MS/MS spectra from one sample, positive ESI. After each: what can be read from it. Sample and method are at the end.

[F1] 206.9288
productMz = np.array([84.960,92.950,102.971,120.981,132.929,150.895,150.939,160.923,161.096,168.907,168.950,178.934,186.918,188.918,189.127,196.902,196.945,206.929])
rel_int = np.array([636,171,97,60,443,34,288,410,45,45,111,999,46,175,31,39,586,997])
assignment = ["","","","","C3H2BrO+ (C2H2O3 lost)","","C3H4BrO2+ (C2O2 lost)","C4H2BrO2+ (CH2O2 lost)","","","","C4H4BrO3+ (CO lost)","","C5H2BrO3+ (H2O lost)","","","","C5H4BrO4+ precursor"]
Ion formula probably C5H4BrO4+. Retention 0.5 min.

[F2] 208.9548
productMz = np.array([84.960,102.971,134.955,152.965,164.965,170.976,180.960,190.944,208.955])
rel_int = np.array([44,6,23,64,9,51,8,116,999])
Likely inorganic or metal-containing ion. Retention 0.5 min.

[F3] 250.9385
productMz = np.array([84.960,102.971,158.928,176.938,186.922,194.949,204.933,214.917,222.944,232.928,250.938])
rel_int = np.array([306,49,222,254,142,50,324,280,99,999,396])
Likely inorganic or metal-containing ion. Retention 0.6 min.

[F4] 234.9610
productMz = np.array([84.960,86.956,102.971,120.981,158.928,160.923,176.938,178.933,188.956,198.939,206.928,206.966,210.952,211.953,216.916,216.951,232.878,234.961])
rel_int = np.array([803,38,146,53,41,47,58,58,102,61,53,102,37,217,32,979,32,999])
Likely inorganic or metal-containing ion. Retention 0.6 min.

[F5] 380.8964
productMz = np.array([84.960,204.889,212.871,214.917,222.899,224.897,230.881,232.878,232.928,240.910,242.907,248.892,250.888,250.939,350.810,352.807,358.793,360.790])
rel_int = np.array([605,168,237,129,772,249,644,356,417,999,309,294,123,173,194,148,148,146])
Likely inorganic or metal-containing ion. Retention 0.6 min.

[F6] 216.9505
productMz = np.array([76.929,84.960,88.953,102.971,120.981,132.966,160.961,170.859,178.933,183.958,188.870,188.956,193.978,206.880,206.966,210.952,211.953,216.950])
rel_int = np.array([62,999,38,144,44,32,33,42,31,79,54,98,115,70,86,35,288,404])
Likely inorganic or metal-containing ion. Retention 0.6 min.

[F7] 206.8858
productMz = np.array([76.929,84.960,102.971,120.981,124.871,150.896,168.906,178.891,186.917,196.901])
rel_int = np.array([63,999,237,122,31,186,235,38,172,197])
Likely inorganic or metal-containing ion. Retention 0.6 min.

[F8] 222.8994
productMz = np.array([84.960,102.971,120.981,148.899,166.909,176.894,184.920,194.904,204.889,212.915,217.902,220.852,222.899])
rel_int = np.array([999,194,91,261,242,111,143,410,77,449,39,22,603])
Likely inorganic or metal-containing ion. Retention 0.6 min.

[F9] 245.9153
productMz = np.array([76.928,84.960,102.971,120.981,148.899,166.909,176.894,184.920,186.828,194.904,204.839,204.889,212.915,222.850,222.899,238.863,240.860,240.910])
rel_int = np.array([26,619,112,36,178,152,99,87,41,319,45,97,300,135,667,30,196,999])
Likely inorganic or metal-containing ion. Retention 0.6 min.

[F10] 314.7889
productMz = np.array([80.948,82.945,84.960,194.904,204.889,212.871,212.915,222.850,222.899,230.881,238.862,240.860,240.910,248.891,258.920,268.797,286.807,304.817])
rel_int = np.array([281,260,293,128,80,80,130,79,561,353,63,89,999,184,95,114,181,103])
Likely inorganic or metal-containing ion. Retention 0.6 min.

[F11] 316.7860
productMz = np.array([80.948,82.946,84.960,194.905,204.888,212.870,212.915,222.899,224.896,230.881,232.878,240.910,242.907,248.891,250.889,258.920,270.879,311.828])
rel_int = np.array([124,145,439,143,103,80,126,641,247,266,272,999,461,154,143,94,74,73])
Likely inorganic or metal-containing ion. Retention 0.6 min.

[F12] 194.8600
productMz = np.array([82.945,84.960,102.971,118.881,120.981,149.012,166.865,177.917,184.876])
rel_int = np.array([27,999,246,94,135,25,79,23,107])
Likely inorganic or metal-containing ion. Retention 0.6 min.

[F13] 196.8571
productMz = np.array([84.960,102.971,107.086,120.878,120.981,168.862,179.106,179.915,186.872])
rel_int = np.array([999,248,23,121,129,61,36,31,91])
Likely inorganic or metal-containing ion. Retention 0.6 min.

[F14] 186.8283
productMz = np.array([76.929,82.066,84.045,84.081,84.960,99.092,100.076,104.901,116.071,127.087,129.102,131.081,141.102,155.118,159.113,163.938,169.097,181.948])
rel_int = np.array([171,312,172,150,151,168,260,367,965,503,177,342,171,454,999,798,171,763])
Unassigned. Retention 0.6 min.

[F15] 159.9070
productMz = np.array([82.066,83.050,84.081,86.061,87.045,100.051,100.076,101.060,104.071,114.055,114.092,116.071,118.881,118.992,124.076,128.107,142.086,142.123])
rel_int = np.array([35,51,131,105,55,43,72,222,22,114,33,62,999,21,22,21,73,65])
Not annotated. Retention 0.6 min.

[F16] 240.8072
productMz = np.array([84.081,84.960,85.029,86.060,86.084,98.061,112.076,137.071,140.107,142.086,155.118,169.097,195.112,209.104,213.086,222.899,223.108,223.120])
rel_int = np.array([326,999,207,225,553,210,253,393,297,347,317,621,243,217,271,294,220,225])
Likely inorganic or metal-containing ion. A better scan would help confirm this. Retention 0.6 min.

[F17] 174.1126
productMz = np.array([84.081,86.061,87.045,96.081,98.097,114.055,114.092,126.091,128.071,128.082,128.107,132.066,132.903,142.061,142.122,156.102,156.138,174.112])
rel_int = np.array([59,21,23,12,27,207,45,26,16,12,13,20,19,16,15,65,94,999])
assignment = ["C5H10N+ (C3H6O3 lost)","C4H8NO+ (C4H8O2 lost)","C4H7O2+ (C4H9NO lost)","C6H10N+ (C2H6O3 lost)","C6H12N+ (C2H4O3 lost)","C5H8NO2+ (C3H8O lost)","C6H12NO+ (C2H4O2 lost)","C7H12NO+ (CH4O2 lost)","C6H10NO2+ (C2H6O lost)","","C7H14NO+ (CH2O2 lost)","C5H10NO3+ (C3H6 lost)","","","","C8H14NO2+ (H2O lost)","","C8H16NO3+ precursor"]
C8H16NO3+; most likely C8H15NO3 as [M+H]+. No structure assigned. Retention 0.7 min.

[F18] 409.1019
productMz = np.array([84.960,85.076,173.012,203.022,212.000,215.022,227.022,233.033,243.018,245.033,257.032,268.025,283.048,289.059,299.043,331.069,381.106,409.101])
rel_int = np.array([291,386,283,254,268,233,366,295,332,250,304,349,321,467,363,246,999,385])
By mass alone: 85.076 C4H9N2+. Retention 0.7 min.

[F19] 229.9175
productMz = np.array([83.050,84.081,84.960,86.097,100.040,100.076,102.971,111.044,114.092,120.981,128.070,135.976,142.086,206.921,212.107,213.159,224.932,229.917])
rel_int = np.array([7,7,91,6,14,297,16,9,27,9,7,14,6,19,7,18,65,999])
Not annotated. Retention 0.7 min.

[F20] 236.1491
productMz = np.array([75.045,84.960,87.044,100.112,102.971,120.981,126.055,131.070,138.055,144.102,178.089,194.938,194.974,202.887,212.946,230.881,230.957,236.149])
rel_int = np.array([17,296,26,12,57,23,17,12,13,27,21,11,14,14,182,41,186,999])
By mass alone: 144.102 C7H14NO2+, 87.044 C4H7O2+, 75.045 C3H7O2+. Retention 0.8 min.

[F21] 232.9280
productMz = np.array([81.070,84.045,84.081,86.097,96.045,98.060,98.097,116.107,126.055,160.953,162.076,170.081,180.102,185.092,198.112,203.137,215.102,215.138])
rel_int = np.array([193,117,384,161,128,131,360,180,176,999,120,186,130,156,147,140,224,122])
Likely inorganic or metal-containing ion. A better scan would help confirm this. Retention 0.8 min.

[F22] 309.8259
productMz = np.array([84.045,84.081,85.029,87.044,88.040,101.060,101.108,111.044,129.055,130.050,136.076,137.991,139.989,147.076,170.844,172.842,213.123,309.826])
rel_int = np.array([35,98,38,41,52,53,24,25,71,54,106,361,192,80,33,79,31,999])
By mass alone: 101.108 C5H13N2+, 101.060 C5H9O2+, 88.040 C3H6NO2+, 87.044 C4H7O2+, 85.029 C4H5O2+, 84.081 C5H10N+, 84.045 C4H6NO+. Retention 0.8 min.

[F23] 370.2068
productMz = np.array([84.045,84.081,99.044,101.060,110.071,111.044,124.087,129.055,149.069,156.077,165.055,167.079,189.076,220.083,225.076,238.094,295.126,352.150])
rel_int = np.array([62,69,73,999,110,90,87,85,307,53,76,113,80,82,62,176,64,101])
assignment = ["C4H6NO+","C5H10N+","C5H7O2+","C5H9O2+","","C6H7O2+","","C6H9O3+","","","C9H9O3+","","C8H13O5+","","","C8H16NO7+","",""]
Ion formula probably C15H32NO9+. Retention 0.9 min.

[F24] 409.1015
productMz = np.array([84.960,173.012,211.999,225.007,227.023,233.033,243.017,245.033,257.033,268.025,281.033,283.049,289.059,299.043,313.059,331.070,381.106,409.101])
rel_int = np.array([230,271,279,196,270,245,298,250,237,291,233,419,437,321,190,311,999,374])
No annotation. Retention 1.1 min.

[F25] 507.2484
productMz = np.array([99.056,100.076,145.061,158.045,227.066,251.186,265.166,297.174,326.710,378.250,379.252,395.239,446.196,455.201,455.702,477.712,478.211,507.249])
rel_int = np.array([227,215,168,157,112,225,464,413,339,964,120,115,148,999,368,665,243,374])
By mass alone: 145.061 C5H9N2O3+, 100.076 C5H10NO+, 99.056 C4H7N2O+. Retention 1.1 min.

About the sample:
Source given for the study: environmental samples
Instrument: Q Exactive
Preparation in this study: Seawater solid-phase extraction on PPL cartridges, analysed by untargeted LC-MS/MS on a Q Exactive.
Material: coastal sea water DOM
Extract: PPL solid-phase extraction
Dataset: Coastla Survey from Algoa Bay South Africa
